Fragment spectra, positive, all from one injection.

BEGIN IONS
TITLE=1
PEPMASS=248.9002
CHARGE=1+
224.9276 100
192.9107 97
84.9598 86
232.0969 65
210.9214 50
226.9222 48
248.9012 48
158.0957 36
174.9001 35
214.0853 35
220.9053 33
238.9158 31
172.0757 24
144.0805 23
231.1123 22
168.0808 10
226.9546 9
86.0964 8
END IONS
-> Likely inorganic or metal-containing ion. Observed at 64 s.

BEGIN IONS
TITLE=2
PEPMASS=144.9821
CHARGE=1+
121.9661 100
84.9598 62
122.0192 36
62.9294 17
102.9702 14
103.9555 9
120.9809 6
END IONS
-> Likely inorganic or metal-containing ion. Observed at 68 s.

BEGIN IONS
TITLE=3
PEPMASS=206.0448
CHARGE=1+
178.0498 100 C9H8NO3+ (CO lost)
206.0448 89 C10H8NO4+ precursor
163.9404 21
181.9507 13
128.9508 11
146.9614 10
55.9349 9
188.0706 8
146.0598 4
90.9477 4
114.9712 4
141.9782 3
123.9451 3
END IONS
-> [M+H]+ of C10H7NO4; best candidate, uncertain: xanthurenic acid, O=C(O)c1cc(O)c2cccc(O)c2n1. Observed at 64 s.
Structure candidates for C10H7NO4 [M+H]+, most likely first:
  0.69 xanthurenic acid, O=C(O)c1cc(O)c2cccc(O)c2n1
  0.31 something else

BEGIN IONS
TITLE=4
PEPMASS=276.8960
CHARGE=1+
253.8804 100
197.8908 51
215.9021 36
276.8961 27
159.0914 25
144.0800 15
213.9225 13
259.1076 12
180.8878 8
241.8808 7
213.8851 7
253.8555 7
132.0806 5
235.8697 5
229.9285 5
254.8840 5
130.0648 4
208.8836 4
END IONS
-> Likely inorganic or metal-containing ion. Observed at 62 s.

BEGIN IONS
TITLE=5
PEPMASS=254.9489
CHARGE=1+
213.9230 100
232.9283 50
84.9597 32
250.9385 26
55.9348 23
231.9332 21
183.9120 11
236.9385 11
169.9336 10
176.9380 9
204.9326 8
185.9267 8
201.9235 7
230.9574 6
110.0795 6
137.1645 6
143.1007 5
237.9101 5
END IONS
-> Likely inorganic or metal-containing ion. Observed at 65 s.

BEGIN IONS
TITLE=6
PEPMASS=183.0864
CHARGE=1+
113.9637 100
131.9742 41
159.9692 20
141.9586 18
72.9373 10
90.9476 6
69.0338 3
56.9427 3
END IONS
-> The ion is C6H15O6+. Some main peaks are unassigned, so the spectrum may be mixed. Observed at 67 s.

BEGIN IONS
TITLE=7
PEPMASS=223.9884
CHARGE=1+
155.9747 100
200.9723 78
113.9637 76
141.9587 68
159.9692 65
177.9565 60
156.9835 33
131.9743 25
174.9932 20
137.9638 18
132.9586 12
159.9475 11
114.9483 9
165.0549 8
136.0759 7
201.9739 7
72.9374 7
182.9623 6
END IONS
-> Likely inorganic or metal-containing ion. Observed at 63 s.

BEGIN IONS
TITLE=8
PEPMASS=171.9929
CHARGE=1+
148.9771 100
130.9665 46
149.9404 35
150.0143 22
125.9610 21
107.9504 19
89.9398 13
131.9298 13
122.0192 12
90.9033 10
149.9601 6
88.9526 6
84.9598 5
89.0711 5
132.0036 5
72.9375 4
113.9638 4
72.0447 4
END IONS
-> Likely inorganic or metal-containing ion. Observed at 63 s.

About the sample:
Organism or sample type: Mus musculus
Mass spectrometer: Q Exactive
Preparation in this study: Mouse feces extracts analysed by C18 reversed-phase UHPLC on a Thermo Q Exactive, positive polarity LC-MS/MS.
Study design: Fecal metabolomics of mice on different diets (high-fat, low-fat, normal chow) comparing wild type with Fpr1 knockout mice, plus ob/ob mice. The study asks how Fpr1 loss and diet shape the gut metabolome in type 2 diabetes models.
Sample metadata: medium: high-fat diet; material: feces; genotype: wild type
Dataset: SEED - Fpr1
Keywords: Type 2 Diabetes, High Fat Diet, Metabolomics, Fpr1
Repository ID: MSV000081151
